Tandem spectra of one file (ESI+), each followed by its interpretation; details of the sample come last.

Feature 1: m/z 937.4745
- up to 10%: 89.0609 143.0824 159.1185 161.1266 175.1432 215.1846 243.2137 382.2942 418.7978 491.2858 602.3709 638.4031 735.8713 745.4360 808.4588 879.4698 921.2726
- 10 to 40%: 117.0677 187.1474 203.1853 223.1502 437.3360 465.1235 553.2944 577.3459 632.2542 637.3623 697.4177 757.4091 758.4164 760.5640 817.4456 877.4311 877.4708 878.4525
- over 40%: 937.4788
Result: Best ion formula, uncertain: C46H74NaO18+. This scan alone may not settle the call. Eluted at 6.7 min.

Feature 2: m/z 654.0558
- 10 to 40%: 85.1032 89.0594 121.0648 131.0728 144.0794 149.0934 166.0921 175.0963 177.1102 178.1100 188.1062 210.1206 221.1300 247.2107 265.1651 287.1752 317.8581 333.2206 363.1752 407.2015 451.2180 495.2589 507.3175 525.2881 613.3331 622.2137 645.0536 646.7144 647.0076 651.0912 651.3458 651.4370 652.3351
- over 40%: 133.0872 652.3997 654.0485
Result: Fragments with one fitting formula: 121.0648 C8H9O+, 89.0594 C4H9O2+. Commonly read as 89.0594 (polyethylene glycol unit), though other structures fit. Eluted at 6.1 min.

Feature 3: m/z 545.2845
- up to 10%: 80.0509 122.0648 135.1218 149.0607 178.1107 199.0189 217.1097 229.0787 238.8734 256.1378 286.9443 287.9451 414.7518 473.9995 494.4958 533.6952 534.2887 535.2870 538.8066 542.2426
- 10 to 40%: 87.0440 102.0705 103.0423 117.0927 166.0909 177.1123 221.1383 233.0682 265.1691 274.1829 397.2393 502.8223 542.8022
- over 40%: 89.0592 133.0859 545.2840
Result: Fragments with one fitting formula: 133.0859 C6H13O3+, 89.0592 C4H9O2+, 87.0440 C4H7O2+. Commonly read as 133.0859 (polyethylene glycol unit), 89.0592 (polyethylene glycol unit), though other structures fit. Eluted at 3.5 min.

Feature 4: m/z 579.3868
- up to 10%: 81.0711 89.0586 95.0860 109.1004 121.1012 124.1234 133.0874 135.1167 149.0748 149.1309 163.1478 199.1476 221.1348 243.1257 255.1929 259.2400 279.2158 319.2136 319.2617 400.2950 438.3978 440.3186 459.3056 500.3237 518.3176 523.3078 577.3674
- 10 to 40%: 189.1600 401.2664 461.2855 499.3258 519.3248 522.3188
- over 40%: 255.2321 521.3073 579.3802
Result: Fragments with one fitting formula: 163.1478 C12H19+, 121.1012 C9H13+, 109.1004 C8H13+, 89.0586 C4H9O2+. Eluted at 6.9 min.

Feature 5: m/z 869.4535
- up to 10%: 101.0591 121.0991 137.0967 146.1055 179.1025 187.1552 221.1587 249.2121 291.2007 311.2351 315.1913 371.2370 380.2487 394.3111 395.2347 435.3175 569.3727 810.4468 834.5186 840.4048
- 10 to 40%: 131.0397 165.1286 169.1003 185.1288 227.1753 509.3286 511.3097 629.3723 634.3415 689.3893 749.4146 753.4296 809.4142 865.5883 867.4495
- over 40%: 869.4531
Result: Mass differences fit C6H12O6 to 689.3893. Fragments with one fitting formula: 169.1003 C13H13+, 137.0967 C9H13O+. Eluted at 6.7 min.

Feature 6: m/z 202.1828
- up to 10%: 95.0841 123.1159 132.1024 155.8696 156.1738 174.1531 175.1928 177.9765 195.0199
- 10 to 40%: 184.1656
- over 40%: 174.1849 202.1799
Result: No confident match or formula. Eluted at 4.4 min.

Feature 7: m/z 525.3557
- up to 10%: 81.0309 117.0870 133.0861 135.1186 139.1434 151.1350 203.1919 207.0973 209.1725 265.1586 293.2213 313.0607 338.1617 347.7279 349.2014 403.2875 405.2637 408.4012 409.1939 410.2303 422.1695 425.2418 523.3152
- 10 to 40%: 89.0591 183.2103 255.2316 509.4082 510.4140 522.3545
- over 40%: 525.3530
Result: Best ion formula, uncertain: C31H50NaO5+. This ion alone may not settle the call. Eluted at 6.7 min.

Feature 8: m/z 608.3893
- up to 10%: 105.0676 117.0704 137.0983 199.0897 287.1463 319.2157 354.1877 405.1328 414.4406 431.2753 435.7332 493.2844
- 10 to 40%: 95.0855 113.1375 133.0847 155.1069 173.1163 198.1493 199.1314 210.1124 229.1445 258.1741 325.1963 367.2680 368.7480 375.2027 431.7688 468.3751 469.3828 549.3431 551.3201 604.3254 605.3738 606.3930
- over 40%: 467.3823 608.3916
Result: Fragments with one fitting formula: 155.1069 C9H15O2+, 117.0704 C9H9+, 95.0855 C7H11+. Eluted at 6.7 min.

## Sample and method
Organism: Homo sapiens
Mass spectrometer: maXis impact HD
Study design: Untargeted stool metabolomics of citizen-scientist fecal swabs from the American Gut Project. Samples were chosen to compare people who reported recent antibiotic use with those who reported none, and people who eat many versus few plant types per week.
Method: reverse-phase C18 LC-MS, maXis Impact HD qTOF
Extract: 90% ethanol-water
Material: stool (fecal swab)
Title: American Gut Phase 1 - Metabolomics
